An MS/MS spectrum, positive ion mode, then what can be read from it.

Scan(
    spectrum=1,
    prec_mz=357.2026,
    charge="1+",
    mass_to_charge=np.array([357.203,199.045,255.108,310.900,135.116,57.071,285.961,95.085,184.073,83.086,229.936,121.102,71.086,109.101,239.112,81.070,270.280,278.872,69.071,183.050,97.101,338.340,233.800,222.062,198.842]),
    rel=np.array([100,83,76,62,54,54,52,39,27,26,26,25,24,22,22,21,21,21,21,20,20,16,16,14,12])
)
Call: Small ions: 121.102 C9H13+, 109.101 C8H13+, 97.101 C7H13+, 95.085 C7H11+, 81.070 C6H9+, 71.086 C5H11+. Eluted at 788 s. Energy setting: 30.

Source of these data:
Organism or sample type: Mus musculus
Instrument: Thermo Q Exactive Orbitrap
Sample: method: positive mode; material: kidney; treatment: unilateral ischemia-reperfusion (UIR); strain: C57BL/6; time: day 21 after surgery
Title: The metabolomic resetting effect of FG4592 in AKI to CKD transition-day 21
